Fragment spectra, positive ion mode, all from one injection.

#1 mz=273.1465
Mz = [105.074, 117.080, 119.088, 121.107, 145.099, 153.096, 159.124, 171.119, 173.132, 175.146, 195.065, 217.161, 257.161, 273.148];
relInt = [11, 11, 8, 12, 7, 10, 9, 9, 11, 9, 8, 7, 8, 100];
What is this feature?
Tentative composition C15H22NaO3+. Another ion of the same compound would help confirm this. Eluted at 4.5 min.

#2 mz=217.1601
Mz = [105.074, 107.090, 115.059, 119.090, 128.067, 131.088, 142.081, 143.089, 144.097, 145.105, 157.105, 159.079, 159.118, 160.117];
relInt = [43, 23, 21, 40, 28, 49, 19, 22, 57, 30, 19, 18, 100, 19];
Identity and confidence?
Tentative composition C15H21O+. Much of the strong signal is not assigned to this ion. Eluted at 4.1 min.

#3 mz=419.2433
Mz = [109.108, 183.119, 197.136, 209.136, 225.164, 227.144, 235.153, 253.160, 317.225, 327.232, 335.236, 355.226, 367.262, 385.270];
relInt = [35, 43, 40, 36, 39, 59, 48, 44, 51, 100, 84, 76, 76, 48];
annotation = ["", "C14H15+", "", "C16H17+", "C17H21+", "C16H19O+", "C11H23O5+", "C18H21O+", "", "C22H31O2+ (loss of C2H4O4)", "", "C23H31O3+ (loss of CH2O2 + H2O)", "", ""]
Best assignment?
Tentative composition C24H35O6+. Confidence 0.73. Eluted at 5.3 min.
Possible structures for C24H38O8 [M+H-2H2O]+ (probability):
Rhodojaponin IV, CC(=O)OC1C2CCC3C(C)(O)C4CC(O)C(C)(C)C4(O)C(OC(C)=O)CC13CC2(C)O (10%)
none of these (90%)

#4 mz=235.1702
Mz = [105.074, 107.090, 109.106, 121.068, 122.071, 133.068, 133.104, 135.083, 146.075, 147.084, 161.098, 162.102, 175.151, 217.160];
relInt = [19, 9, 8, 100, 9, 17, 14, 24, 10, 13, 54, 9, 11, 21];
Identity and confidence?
Composition C15H23O2+; not identified further. Much of the strong signal is not assigned to this ion. Eluted at 4.6 min.

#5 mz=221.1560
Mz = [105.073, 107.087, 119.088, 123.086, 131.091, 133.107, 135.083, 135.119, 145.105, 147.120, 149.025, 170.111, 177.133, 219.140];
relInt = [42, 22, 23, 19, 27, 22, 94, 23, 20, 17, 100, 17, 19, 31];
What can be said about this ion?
By mass alone: 107.087 C8H11+. Eluted at 4.5 min.

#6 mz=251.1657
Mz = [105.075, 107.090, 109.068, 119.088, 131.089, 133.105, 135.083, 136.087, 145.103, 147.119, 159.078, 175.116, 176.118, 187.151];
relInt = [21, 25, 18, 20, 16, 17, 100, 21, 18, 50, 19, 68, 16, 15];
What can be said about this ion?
Likely formula C15H22O3 ([M+H]+, ion C15H23O3+). Eluted at 4.5 min.

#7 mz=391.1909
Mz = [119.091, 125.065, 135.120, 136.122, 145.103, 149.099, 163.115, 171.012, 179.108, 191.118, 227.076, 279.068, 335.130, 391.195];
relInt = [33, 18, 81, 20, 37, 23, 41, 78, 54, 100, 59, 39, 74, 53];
annotation = ["C6H15S+", "", "", "", "C11H13+", "C7H17OS+", "C8H19OS+", "C7H7O3S+", "C11H15O2+", "", "C11H15O3S+", "C14H15O4S+", "C18H23O4S+ (loss of C4H8)", "C22H31O4S+ precursor"]
Best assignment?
Tentative composition C22H31O4S+. Confidence 0.60. Eluted at 5.9 min.
Possible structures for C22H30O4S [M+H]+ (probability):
Cc1cc(O)c(C(C)(C)C)cc1S(=O)(=O)c1cc(C(C)(C)C)c(O)cc1C (40%)
Cc1cc(S(=O)(=O)c2cc(C)c(O)c(C(C)(C)C)c2)cc(C(C)(C)C)c1O (4%)
none of these (56%)

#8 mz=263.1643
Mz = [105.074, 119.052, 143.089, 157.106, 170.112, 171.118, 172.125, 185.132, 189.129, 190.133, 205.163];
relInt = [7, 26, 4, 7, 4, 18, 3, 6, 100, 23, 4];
annotation = ["", "", "", "", "", "C13H15+ (loss of C3H8O3)", "", "C14H17+ (loss of C2H6O3)", "C13H17O+ (loss of C3H6O2)", "", ""]
Identity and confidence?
Tentative composition C16H23O3+. Confidence 0.70. Eluted at 5.6 min.

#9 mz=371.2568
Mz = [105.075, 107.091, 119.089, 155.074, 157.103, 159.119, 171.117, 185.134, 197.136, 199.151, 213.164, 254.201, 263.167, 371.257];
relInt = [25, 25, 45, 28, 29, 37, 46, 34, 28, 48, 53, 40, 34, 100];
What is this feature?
Composition C24H35O3+; not identified further. Eluted at 4.3 min.

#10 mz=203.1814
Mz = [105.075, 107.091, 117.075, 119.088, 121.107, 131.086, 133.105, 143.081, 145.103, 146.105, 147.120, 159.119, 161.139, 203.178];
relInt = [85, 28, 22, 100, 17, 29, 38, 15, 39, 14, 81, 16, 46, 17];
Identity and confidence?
Composition C15H23+; not identified further. Much of the strong signal is not assigned to this ion. Eluted at 4.9 min.

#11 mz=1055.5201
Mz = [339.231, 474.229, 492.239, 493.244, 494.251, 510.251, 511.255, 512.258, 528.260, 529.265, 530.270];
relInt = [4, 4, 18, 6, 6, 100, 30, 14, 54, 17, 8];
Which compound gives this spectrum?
Tentative composition C52H83N2O16S2+. Likely class: Steroids and steroid derivatives. Another ion of the same compound would help confirm this. Confidence 0.89. Eluted at 3.7 min.

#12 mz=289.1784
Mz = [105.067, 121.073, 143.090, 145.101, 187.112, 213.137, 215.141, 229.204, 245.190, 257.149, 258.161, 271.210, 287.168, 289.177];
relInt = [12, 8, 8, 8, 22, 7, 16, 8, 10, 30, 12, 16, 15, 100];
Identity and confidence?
Tentative composition C16H26NaO3+. Another ion of the same compound would help confirm this. Eluted at 5.4 min.

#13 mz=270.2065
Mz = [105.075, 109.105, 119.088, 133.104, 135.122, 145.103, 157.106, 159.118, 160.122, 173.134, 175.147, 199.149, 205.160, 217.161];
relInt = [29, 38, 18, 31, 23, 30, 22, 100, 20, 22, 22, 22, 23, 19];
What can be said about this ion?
Composition C15H28NO3+; not identified further. Much of the strong signal is not assigned to this ion. Eluted at 4.1 min.

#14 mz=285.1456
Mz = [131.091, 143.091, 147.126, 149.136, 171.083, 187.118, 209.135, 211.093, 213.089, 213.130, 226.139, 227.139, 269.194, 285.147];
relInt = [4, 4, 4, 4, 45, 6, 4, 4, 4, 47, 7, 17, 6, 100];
annotation = ["", "", "", "", "C12H11O+", "", "C16H17+ (loss of H5NaO3)", "", "C12H14NaO2+ (loss of C4H8O)", "C15H17O+ (loss of CH5NaO2)", "", "C14H20NaO+ (loss of C2H2O2)", "", "C16H22NaO3+ precursor"]
What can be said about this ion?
Tentative composition C16H22NaO3+. Another ion of the same compound would help confirm this. Confidence 0.67. Eluted at 5.5 min.

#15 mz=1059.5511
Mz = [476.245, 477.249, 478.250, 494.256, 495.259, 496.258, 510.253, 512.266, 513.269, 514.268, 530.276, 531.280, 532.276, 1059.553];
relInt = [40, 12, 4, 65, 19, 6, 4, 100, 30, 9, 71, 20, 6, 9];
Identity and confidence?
Tentative composition C52H87N2O16S2+. Another ion of the same compound would help confirm this. Confidence 0.84. Eluted at 3.7 min.

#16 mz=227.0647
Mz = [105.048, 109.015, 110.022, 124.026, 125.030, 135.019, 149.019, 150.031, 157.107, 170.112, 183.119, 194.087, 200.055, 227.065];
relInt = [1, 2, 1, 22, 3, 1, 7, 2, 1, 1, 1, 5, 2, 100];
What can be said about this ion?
Ranked ion formulas (unconfirmed): C9H11N2O5+ (score 0.25, explains 52%). Neutral losses: HCN to 200.055, C6H6 to 149.019. Eluted at 5.2 min.

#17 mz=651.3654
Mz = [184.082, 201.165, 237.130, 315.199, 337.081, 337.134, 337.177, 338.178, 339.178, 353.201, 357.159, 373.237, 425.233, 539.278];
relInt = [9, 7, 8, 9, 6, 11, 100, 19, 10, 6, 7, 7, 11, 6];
annotation = ["", "", "C17H17O+", "C20H27O3+", "", "", "C20H26NaO3+", "", "", "C19H29O6+", "", "", "", ""]
What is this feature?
Tentatively CC(C)c1ccc2c(c1)C(=O)CC1C(C)(C(=O)O)CCCC21C (C20H26O3, [2M+Na]+). Likely class: Prenol lipids. Another ion of the same compound would help confirm this. Confidence 0.62. Eluted at 5.8 min.

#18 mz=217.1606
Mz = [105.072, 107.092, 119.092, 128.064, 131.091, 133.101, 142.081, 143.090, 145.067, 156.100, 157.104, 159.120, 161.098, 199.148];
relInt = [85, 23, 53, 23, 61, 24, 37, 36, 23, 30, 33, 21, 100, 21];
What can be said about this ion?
Tentative composition C15H21O+. Much of the strong signal is not assigned to this ion. Eluted at 5.4 min.

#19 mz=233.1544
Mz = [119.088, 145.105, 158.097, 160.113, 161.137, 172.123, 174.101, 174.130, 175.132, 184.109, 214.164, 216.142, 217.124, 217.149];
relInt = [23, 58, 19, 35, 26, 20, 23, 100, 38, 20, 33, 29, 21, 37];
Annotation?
Unassigned. Eluted at 3.1 min.

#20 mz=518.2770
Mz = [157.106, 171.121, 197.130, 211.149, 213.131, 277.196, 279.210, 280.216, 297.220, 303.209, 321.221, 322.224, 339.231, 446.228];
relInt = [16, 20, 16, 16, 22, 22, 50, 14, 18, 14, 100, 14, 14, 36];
annotation = ["C9H17S+", "C10H19S+", "", "C16H19+", "C12H21OS+", "C21H25+", "C21H27+", "C13H30NO5+", "", "C23H27+", "C23H29O+", "", "C23H31O2+", "C21H36NO7S+ (loss of C4H8O)"]
Identity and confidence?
Tentative composition C25H44NO8S+. Confidence 0.52. Eluted at 3.2 min.
Possible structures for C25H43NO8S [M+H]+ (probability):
CC(CCC(=O)NCCS(=O)(=O)O)C1CCC2C1C(O)CC1C2C(O)C(O)C2CC(O)CCC21C (23%)
none of these (77%)

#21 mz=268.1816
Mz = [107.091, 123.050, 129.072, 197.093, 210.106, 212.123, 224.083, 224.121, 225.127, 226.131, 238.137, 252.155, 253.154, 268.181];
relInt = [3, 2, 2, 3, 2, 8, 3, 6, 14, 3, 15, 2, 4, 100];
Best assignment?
Ranked ion formulas (unconfirmed): C16H27ClN+ (score 0.08, explains 58%). Eluted at 4.9 min.

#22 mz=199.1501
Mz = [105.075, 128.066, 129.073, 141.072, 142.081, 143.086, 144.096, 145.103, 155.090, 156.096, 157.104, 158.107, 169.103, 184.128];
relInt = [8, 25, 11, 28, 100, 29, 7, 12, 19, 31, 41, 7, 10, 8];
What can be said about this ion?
Composition C15H19+; not identified further. This scan alone may not settle the call. Much of the strong signal is not assigned to this ion. Eluted at 5.5 min.

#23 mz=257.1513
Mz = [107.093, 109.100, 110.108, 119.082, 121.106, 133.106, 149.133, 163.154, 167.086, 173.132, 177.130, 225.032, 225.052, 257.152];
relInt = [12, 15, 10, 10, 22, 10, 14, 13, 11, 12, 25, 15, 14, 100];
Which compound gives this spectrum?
Composition C15H22NaO2+; not identified further. Another ion of the same compound would help confirm this. Eluted at 4.6 min.

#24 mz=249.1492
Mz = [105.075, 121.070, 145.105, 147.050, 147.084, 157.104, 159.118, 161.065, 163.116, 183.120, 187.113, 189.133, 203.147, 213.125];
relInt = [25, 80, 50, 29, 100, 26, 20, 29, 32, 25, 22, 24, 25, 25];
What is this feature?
Composition C15H21O3+; not identified further. Much of the strong signal is not assigned to this ion. Eluted at 4.4 min.

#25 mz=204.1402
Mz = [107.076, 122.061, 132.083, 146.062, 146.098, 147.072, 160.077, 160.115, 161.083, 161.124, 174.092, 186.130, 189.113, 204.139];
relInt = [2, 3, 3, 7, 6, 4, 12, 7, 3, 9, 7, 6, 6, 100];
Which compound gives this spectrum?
Neutral losses: H2O to 186.130. Eluted at 2.7 min.

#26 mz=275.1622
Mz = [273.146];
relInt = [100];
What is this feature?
Composition C15H24NaO3+; not identified further. Another ion of the same compound would help confirm this. Eluted at 4.1 min.

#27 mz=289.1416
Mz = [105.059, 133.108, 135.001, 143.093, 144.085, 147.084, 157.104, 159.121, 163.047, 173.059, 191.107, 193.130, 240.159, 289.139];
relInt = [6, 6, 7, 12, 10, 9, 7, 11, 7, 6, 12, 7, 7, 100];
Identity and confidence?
Tentative composition C15H22NaO4+. Another ion of the same compound would help confirm this. Eluted at 3.5 min.

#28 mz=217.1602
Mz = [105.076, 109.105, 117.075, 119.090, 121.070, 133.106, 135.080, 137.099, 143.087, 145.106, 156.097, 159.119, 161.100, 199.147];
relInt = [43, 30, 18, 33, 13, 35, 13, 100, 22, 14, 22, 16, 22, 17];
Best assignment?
Tentative composition C15H21O+. Much of the strong signal is not assigned to this ion. Eluted at 4.7 min.

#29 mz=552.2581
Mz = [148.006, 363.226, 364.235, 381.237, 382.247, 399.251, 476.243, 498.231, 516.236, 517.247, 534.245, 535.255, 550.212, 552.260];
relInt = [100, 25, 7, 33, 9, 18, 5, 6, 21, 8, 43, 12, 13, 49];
annotation = ["", "", "", "", "", "", "C24H39NNaO5S+ (loss of C2H4O3)", "", "", "", "", "", "", "C26H43NNaO8S+ precursor"]
Annotation?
Likely formula C26H43NO8S ([M+Na]+, ion C26H43NNaO8S+). Confidence 0.76. Eluted at 3.7 min.
Possible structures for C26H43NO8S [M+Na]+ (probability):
CC(C=CC(=O)NCCS(=O)(=O)O)C1CCC2C3C(O)C(O)C4CC(O)CCC4(C)C3CC(O)C12C (8%)
CC(CC(O)C(=O)NCCS(=O)(=O)O)C1CCC2C3C(=O)CC4CC(O)CCC4(C)C3CC(O)C12C (in silico) (4%)
none of these (88%)

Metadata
Source given for the study: animalia
Instrument: maXis
Preparation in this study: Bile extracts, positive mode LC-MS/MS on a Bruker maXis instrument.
Method: positive mode LC-MS/MS, maXis
Material: bile
Study: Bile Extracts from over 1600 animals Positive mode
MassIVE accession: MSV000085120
